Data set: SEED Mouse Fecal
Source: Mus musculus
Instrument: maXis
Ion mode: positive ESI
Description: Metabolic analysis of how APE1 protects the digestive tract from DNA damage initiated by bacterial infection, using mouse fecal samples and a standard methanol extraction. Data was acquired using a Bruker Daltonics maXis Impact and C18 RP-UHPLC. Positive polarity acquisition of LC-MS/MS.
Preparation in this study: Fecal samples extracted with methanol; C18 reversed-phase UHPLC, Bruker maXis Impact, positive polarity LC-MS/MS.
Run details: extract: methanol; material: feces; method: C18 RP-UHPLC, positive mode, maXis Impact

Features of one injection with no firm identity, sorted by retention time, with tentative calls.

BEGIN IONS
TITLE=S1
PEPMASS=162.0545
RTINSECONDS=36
77.0390 5 C6H5+ loss of C3H3NO2
79.0549 7 C6H7+ loss of C3HNO2
89.0383 10 C7H5+ loss of C2H3NO2
91.0552 10
103.0543 86 C8H7+ loss of CHNO2
106.0648 5 C7H8N+ loss of C2O2
107.0501 8
114.1281 11
115.0528 6
116.0492 25 C8H6N+ loss of CH2O2
120.0803 100
134.0593 14 C8H8NO+ loss of CO
144.0443 12 C9H6NO+ loss of H2O
162.0537 8 C9H8NO2+ precursor
END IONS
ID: C9H8NO2+; most likely C9H7NO2 as [M+H]+. No structure assigned.
Chance of each structure for C9H7NO2 [M+H]+: 2,8-Quinolinediol, O=c1ccc2cccc(O)c2[nH]1 7%; Jineol, Oc1cnc2c(O)cccc2c1 7%; something else 86%

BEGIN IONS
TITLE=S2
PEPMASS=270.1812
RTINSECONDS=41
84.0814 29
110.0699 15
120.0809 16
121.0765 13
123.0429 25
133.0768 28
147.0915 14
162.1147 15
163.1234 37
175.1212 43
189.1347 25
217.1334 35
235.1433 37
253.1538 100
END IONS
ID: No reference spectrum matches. Formula: undetermined. Neutral losses: NH3 to 253.1538, H2O + NH3 to 235.1433. Fragments with one fitting formula: 120.0809 C8H10N+, 84.0814 C5H10N+. Commonly read as 120.0809 (phenylalanine immonium), 84.0814 (lysine or pipecolate immonium), though other structures fit.

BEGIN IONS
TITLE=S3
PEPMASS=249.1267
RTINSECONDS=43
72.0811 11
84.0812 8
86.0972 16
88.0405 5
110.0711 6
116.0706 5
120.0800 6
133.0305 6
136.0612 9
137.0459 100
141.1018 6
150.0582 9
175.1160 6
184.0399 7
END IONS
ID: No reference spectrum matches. Formula: undetermined. Fragments with one fitting formula: 116.0706 C5H10NO2+, 86.0972 C5H12N+, 84.0812 C5H10N+, 72.0811 C4H10N+. Commonly read as 86.0972 (leucine or isoleucine immonium), though other structures fit.

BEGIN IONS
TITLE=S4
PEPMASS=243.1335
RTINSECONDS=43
70.0648 14 C4H8N+
83.0594 14 C4H7N2+
84.0451 25 C4H6NO+
84.0805 40 C5H10N+
86.0971 21 C5H12N+
110.0230 27 C5H4NO2+
110.0701 19
120.0809 21 C8H10N+
127.0503 100 C5H7N2O2+
129.1036 15
141.1017 38 C7H13N2O+
147.1133 13 C6H15N2O2+ loss of C5H4O2
161.1042 13
166.0868 15 C9H12NO2+ loss of C2H7NO2
END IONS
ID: C11H19N2O4+; most likely C11H18N2O4 as [M+H]+. No structure assigned.

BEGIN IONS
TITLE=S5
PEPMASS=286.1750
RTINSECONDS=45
70.0665 19
84.0812 16 C5H10N+
116.0704 14 C5H10NO2+
118.0652 32 C8H8N+
129.1009 13 C6H13N2O+
144.0813 26 C10H10N+
146.0604 100 C9H8NO+
147.0626 12
159.0916 26 C10H11N2+
170.0622 13
175.1189 17
188.0706 92
189.0730 15
215.1377 32 C10H19N2O3+ loss of C3H5NO
END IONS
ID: Tentative composition C13H24N3O4+. Another ion of the same compound would help confirm this.

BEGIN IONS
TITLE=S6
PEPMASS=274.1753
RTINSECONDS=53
70.0659 18 C4H8N+
84.0797 12 C5H10N+
86.0967 100 C5H12N+
116.0704 9 C5H10NO2+
123.0799 9 C8H11O+
129.1018 14 C6H13N2O+
136.0743 9
143.1175 16 C7H15N2O+
156.0756 8 C6H10N3O2+
157.1334 44 C8H17N2O+
161.0928 8 C6H13N2O3+
203.1380 9 C9H19N2O3+ loss of C3H5NO
213.1139 8
258.1646 11
END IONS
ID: Tentative composition C12H24N3O4+.
Chance of each structure for C12H23N3O4 [M+H]+: Leu-Ala-Ala, CC(C)CC(N)C(=O)NC(C)C(=O)NC(C)C(=O)O 6%; Ile-Ala-Ala, CCC(C)C(N)C(=O)NC(C)C(=O)NC(C)C(=O)O 6%; Ala-Ile-Ala, CCC(C)C(NC(=O)C(C)N)C(=O)NC(C)C(=O)O 6%; Ala-Leu-Ala, CC(C)CC(NC(=O)C(C)N)C(=O)NC(C)C(=O)O 4%; something else 78%

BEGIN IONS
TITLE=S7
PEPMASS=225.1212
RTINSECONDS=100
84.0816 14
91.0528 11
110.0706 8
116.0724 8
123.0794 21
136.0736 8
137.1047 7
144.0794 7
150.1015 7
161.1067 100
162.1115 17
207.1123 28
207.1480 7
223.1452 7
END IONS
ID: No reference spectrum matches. Formula: undetermined. Fragments with one fitting formula: 161.1067 C10H13N2+, 84.0816 C5H10N+.

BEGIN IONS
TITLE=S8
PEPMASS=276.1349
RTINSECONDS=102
84.0809 12 C5H10N+
105.0710 8
110.0735 10
130.0653 12 C9H8N+
132.0794 45 C9H10N+
133.0844 14
136.0744 14 C8H10NO+
142.0645 12 C10H8N+
144.0812 39 C10H10N+
145.0834 8
147.1140 8
159.0924 100 C10H11N2+
170.0588 22 C11H8NO+
175.1248 12
END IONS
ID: [M+H]+ of C14H17N3O3; a weak lead is tryptophylalanine, CC(NC(=O)C(N)Cc1c[nH]c2ccccc12)C(=O)O or something close to it. Class: Carboxylic acids and derivatives.
Chance of each structure for C14H17N3O3 [M+H]+: tryptophylalanine, CC(NC(=O)C(N)Cc1c[nH]c2ccccc12)C(=O)O 64%; something else 36%

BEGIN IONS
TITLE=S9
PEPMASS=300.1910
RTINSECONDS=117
70.0661 8
85.0401 9 C3H5N2O+
93.0695 6 C7H9+
110.0694 12
119.0873 6
123.0809 8 C8H11O+
129.1024 8 C6H13N2O+
130.0869 8 C6H12NO2+
136.0618 100 C7H8N2O+•
137.0678 10
147.1157 9 C11H15+
175.0322 7
183.1486 9 C10H19N2O+
229.1540 34 C11H21N2O3+ loss of C3H5NO
END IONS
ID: Tentative composition C14H26N3O4+.
Chance of each structure for C14H25N3O4 [M+H]+: Ala-Pro-Ile, CCC(C)C(NC(=O)C1CCCN1C(=O)C(C)N)C(=O)O 7%; Ala-Pro-Leu, CC(C)CC(NC(=O)C1CCCN1C(=O)C(C)N)C(=O)O 4%; something else 89%

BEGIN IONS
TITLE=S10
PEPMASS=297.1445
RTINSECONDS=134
84.0812 16 C5H10N+
86.0965 12 C5H12N+
108.0442 38 C6H6NO+
119.0489 19 C8H7O+
120.0807 26 C8H10N+
126.0549 29 C6H8NO2+
130.0855 11 C6H12NO2+
136.0750 100 C8H10NO+
137.0812 12
138.0546 12 C7H8NO2+
166.0494 37 C8H8NO3+
251.1385 42 C13H19N2O3+ loss of CH2O2
252.1413 14
297.1449 82 C14H21N2O5+ precursor
END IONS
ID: C14H21N2O5+; most likely C14H20N2O5 as [M+H]+. No structure assigned. A better scan would help confirm this.

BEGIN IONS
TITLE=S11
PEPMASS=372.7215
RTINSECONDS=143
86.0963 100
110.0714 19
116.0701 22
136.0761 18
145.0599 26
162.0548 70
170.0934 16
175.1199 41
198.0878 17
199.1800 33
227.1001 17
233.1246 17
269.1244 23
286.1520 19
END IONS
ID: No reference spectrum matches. Formula: undetermined. Fragments with one fitting formula: 145.0599 C5H9N2O3+, 136.0761 C8H10NO+, 116.0701 C5H10NO2+, 86.0963 C5H12N+. Commonly read as 136.0761 (tyrosine immonium), 86.0963 (leucine or isoleucine immonium), though other structures fit.

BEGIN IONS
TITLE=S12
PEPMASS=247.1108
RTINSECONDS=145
69.0691 9 C5H9+
84.0812 11 C5H10N+
86.0965 100 C5H12N+
87.1003 4
105.0698 4
110.0698 15
120.0808 6 C8H10N+
129.1011 5 C6H13N2O+
146.0606 5 C9H8NO+
156.0775 5
162.0558 6
175.1224 4
199.0868 4
202.0180 4
END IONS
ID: Tentative composition C10H19N2O3S+. This spectrum alone may not be enough to confirm it.
Chance of each structure for C10H18N2O3S [M+H]+: Prolyl-Methionine, CSCCC(NC(=O)C1CCCN1)C(=O)O 24%; something else 76%

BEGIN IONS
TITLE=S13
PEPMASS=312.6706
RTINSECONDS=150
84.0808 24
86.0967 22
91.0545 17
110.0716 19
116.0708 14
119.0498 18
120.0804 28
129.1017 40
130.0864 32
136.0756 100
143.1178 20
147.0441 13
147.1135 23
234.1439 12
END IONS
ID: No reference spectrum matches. Formula: undetermined. Fragments with one fitting formula: 91.0545 C7H7+, 86.0967 C5H12N+, 84.0808 C5H10N+. Commonly read as 91.0545 (benzyl or tropylium), 86.0967 (leucine or isoleucine immonium), 84.0808 (lysine or pipecolate immonium), though other structures fit.

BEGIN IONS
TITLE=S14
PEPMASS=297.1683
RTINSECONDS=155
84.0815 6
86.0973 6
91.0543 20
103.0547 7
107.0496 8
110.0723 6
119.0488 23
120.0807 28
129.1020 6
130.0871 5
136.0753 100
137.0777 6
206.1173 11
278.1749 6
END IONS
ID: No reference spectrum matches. Formula: undetermined. Fragments with one fitting formula: 120.0807 C8H10N+, 107.0496 C7H7O+, 103.0547 C8H7+, 91.0543 C7H7+, 86.0973 C5H12N+, 84.0815 C5H10N+. Commonly read as 120.0807 (phenylalanine immonium), 91.0543 (benzyl or tropylium), though other structures fit.

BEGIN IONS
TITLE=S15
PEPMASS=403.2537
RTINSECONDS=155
70.0659 12 C4H8N+
84.0806 15 C5H10N+
86.0971 16 C5H12N+
129.1017 22 C6H13N2O+
136.0753 100 C8H10NO+
137.0775 10
143.1173 10 C7H15N2O+
147.1123 9 C6H15N2O2+
157.1319 12
173.1265 10
175.1188 10 C6H15N4O2+
187.1443 12 C9H19N2O2+
193.0968 14 C10H13N2O2+
229.1548 28 C11H21N2O3+
END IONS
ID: C18H35N4O6+; most likely C18H34N4O6 as [M+H]+. No structure assigned. A better scan would help confirm this.

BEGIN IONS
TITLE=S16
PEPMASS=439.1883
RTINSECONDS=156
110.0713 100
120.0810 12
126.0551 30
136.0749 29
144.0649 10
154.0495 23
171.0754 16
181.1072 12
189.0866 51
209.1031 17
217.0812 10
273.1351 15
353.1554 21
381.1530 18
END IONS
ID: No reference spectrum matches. Formula: undetermined. Fragments with one fitting formula: 171.0754 C7H11N2O3+, 144.0649 C6H10NO3+, 126.0551 C6H8NO2+, 120.0810 C8H10N+.

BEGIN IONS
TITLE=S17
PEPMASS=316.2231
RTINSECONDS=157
72.0807 38 C4H10N+
84.0812 16 C5H10N+
86.0969 42 C5H12N+
110.0707 13 C5H8N3+
114.0912 13 C6H12NO+
116.0697 9 C5H10NO2+
120.0813 13 C8H10N+
129.1018 21 C6H13N2O+
130.0867 10 C6H12NO2+
159.1126 100 C7H15N2O2+
171.1482 27 C9H19N2O+
173.1270 18 C8H17N2O2+
259.1207 9
277.1293 18
END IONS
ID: C15H30N3O4+; most likely C15H29N3O4 as [M+H]+. No structure assigned.

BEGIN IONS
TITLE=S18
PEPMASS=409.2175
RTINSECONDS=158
86.0957 59 C5H12N+
99.0440 24 C5H7O2+
110.0710 28
116.0699 28 C5H10NO2+
120.0816 35
129.1014 54 C6H13N2O+
136.0763 81 C8H10NO+
146.0810 32 C6H12NO3+
147.1121 22 C6H15N2O2+
162.0540 27 C9H8NO2+
206.1180 30 C12H16NO2+
233.1501 35 C10H21N2O4+
250.1284 100 C10H20NO6+
409.2117 23
END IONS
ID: C17H33N2O9+; most likely C17H32N2O9 as [M+H]+. No structure assigned. A better scan would help confirm this.

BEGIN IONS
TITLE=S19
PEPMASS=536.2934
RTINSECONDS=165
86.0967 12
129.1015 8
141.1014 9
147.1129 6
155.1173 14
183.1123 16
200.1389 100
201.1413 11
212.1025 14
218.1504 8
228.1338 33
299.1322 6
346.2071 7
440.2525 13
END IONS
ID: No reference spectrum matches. Formula: undetermined. Fragments with one fitting formula: 86.0967 C5H12N+.

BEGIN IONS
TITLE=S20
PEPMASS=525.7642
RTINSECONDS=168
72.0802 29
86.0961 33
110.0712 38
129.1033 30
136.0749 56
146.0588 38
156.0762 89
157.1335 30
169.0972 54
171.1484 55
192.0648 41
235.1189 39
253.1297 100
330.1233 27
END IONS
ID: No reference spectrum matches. Formula: undetermined. Fragments with one fitting formula: 157.1335 C8H17N2O+, 86.0961 C5H12N+, 72.0802 C4H10N+. Commonly read as 86.0961 (leucine or isoleucine immonium), though other structures fit.

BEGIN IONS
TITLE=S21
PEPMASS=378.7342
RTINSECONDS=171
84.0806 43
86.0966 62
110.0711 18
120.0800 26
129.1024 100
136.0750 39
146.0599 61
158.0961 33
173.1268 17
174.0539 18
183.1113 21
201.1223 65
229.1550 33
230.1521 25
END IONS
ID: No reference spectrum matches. Formula: undetermined. Fragments with one fitting formula: 158.0961 C11H12N+, 129.1024 C6H13N2O+, 120.0800 C8H10N+, 86.0966 C5H12N+, 84.0806 C5H10N+. Commonly read as 120.0800 (phenylalanine immonium), 86.0966 (leucine or isoleucine immonium), 84.0806 (lysine or pipecolate immonium), though other structures fit.

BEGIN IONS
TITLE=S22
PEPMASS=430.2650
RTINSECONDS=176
84.0805 16 C5H10N+
86.0965 62 C5H12N+
102.0543 34 C4H8NO2+
110.0702 15 C5H8N3+
129.0656 18 C5H9N2O2+
129.1023 28 C6H13N2O+
136.0759 24 C8H10NO+
155.0808 27 C7H11N2O2+
173.0913 100 C7H13N2O3+
183.1132 18 C9H15N2O2+
201.0866 77 C8H13N2O4+
201.1246 22 C12H15N3+•
231.1701 31 C11H23N2O3+
247.1110 34
END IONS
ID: Tentative composition C19H36N5O6+.

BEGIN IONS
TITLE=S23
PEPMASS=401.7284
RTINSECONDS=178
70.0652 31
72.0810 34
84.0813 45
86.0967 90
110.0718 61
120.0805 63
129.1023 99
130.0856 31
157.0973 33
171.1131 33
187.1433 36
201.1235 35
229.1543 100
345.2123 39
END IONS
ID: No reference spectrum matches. Formula: undetermined. Fragments with one fitting formula: 129.1023 C6H13N2O+, 120.0805 C8H10N+, 86.0967 C5H12N+, 84.0813 C5H10N+, 72.0810 C4H10N+, 70.0652 C4H8N+. Commonly read as 120.0805 (phenylalanine immonium), 86.0967 (leucine or isoleucine immonium), 84.0813 (lysine or pipecolate immonium), though other structures fit.

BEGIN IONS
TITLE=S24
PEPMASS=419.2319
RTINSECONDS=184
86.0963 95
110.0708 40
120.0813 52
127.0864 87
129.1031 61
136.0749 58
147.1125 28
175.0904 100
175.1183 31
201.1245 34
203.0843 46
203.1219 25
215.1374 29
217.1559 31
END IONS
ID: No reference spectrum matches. Formula: undetermined. Fragments with one fitting formula: 120.0813 C8H10N+, 86.0963 C5H12N+. Commonly read as 120.0813 (phenylalanine immonium), 86.0963 (leucine or isoleucine immonium), though other structures fit.

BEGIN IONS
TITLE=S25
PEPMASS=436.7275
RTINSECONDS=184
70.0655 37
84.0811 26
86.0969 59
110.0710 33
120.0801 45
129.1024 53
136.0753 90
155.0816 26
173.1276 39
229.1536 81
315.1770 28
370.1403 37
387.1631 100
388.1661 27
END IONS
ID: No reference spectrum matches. Formula: undetermined. Fragments with one fitting formula: 129.1024 C6H13N2O+, 120.0801 C8H10N+, 86.0969 C5H12N+, 84.0811 C5H10N+, 70.0655 C4H8N+. Commonly read as 120.0801 (phenylalanine immonium), 86.0969 (leucine or isoleucine immonium), 84.0811 (lysine or pipecolate immonium), though other structures fit.

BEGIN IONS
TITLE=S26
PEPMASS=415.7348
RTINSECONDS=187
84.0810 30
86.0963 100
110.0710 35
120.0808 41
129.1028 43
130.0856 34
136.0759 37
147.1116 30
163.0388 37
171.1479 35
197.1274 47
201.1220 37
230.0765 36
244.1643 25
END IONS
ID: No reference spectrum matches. Formula: undetermined. Fragments with one fitting formula: 147.1116 C6H15N2O2+, 136.0759 C8H10NO+, 129.1028 C6H13N2O+, 120.0808 C8H10N+, 86.0963 C5H12N+, 84.0810 C5H10N+. Commonly read as 136.0759 (tyrosine immonium), 120.0808 (phenylalanine immonium), 86.0963 (leucine or isoleucine immonium), though other structures fit.

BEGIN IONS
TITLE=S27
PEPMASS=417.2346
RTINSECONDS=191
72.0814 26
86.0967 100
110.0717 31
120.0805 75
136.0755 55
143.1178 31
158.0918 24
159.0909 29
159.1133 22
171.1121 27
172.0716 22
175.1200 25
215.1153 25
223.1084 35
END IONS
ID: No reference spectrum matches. Formula: undetermined. Fragments with one fitting formula: 159.0909 C10H11N2+, 120.0805 C8H10N+, 86.0967 C5H12N+, 72.0814 C4H10N+. Commonly read as 159.0909 (tryptophan immonium), 120.0805 (phenylalanine immonium), 86.0967 (leucine or isoleucine immonium), though other structures fit.

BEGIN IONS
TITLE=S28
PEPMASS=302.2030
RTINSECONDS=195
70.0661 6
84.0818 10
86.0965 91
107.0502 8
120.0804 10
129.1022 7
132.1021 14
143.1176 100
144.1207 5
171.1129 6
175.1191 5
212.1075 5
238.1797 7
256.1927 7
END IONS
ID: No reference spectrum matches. Formula: undetermined. Fragments with one fitting formula: 86.0965 C5H12N+. Commonly read as 86.0965 (leucine or isoleucine immonium), though other structures fit.

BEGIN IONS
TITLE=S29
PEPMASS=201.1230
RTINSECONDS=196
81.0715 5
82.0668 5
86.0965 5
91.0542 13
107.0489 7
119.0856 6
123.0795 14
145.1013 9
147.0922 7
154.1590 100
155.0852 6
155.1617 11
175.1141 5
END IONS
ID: Tentative composition C9H17N2O3+. Possibly formed in the source. Some main peaks are unassigned, so the spectrum may be mixed.
